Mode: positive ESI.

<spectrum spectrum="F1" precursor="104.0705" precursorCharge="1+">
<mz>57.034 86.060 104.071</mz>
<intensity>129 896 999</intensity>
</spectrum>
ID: Best ion formula, uncertain: C4H10NO2+. RT 1610 s. Collision energy 35.
Peaks: 104.071 C4H10NO2+ (precursor); 86.060 C4H8NO+ (H2O lost); 57.034 C3H5O+ (CH5NO lost)

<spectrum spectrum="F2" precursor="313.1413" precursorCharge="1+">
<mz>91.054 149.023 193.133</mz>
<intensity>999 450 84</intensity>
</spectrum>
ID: [M+H]+ of C19H20O4; probably Benzyl butyl phthalate, CCCCOC(=O)c1ccccc1C(=O)OCc1ccccc1 or a near isomer. Class: Benzene and substituted derivatives. RT 1600 s. Collision energy 35.
Peaks: 149.023 C8H5O3+; 91.054 C7H7+
Structure candidates for C19H20O4 [M+H]+, most likely first: Benzyl butyl phthalate, CCCCOC(=O)c1ccccc1C(=O)OCc1ccccc1: 0.86; something else: 0.14

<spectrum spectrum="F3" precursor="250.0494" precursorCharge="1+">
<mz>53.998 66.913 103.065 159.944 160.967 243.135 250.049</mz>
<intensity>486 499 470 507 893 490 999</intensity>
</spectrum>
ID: Ion formula C7H17KNO4S+; adduct and structure open. Another ion of the same compound would help confirm this. RT 1596 s. Collision energy 35.

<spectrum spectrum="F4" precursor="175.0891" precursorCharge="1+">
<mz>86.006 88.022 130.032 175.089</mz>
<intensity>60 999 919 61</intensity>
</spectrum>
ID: Tentatively N,N-dimethylmorpholine-4-carbothioamide, CN(C)C(=S)N1CCOCC1 (C7H14N2OS, [M+H]+). RT 1607 s. Collision energy 35.
Peaks: 175.089 C7H15N2OS+ (precursor); 130.032 C5H8NOS+ (C2H7N lost); 88.022 C3H6NS+ (C4H9NO lost); 86.006 C3H4NS+ (C4H11NO lost)
Structure candidates for C7H14N2OS [M+H]+, most likely first: N,N-dimethylmorpholine-4-carbothioamide, CN(C)C(=S)N1CCOCC1: 0.59; something else: 0.41

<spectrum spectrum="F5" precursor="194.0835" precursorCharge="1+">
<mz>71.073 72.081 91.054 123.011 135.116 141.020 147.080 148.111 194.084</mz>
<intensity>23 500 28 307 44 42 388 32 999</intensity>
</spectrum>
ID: Ion C7H16NO3S+, likely [M+H-H2O]+ of C7H17NO4S; structure open. A better scan would help confirm this. RT 1600 s. Collision energy 35.
Peaks: 194.084 C7H16NO3S+ (precursor); 123.011 C3H7O3S+ (C4H9N lost); 91.054 C7H7+; 72.081 C4H10N+
Structure candidates for C7H17NO4S [M+H-H2O]+, most likely first: 3-[2-hydroxypropyl(methyl)amino]propane-1-sulfonic acid, CC(O)CN(C)CCCS(=O)(=O)O: 0.32; something else: 0.68

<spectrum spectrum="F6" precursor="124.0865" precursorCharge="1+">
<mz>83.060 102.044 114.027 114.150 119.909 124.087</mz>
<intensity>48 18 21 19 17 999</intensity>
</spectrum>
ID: Best ion formula, uncertain: C6H10N3+. May be an in-source fragment. RT 1607 s. Collision energy 35.

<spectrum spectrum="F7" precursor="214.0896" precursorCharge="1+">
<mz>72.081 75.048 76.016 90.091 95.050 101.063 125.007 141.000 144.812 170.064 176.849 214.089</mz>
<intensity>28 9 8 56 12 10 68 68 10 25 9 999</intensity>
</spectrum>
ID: Best ion formula, uncertain: C7H18NO4S+. What was isolated is the M+2 isotope of that ion. RT 1614 s. Collision energy 35.

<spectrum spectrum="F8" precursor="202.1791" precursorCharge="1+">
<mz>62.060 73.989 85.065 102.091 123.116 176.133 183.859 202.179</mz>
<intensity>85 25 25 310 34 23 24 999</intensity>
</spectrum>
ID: Likely 4-Hydroxy-1-(2-hydroxyethyl)-2,2,6,6-tetramethylpiperidine, CC1(C)CC(O)CC(C)(C)N1CCO (C11H23NO2, [M+H]+). Class: Piperidines. RT 1603 s. Collision energy 35.
Peaks: 202.179 C11H24NO2+ (precursor); 123.116 C9H15+ (C2H9NO2 lost); 102.091 C5H12NO+; 85.065 C5H9O+; 62.060 C2H8NO+
Structure candidates for C11H23NO2 [M+H]+, most likely first: 4-Hydroxy-1-(2-hydroxyethyl)-2,2,6,6-tetramethylpiperidine, CC1(C)CC(O)CC(C)(C)N1CCO: 0.77; 1-(2-hydroxyethyl)-2,2,5,6-tetramethylpiperidin-4-ol, CC1C(O)CC(C)(C)N(CCO)C1C: 0.04; 1-(2-hydroxyethyl)-2,2,5,5-tetramethylpiperidin-4-ol, CC1(C)CN(CCO)C(C)(C)CC1O: 0.04; something else: 0.15

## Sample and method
Species: Mus musculus
Mass spectrometer: Thermo Q Exactive Orbitrap
Material: fetal brain
Treatment: 13C-glucose infusion of dam for 3 hours
Time: embryonic day 15
Genotype: wild type dam
Health: normal pregnancy (euglycemic)
Sample: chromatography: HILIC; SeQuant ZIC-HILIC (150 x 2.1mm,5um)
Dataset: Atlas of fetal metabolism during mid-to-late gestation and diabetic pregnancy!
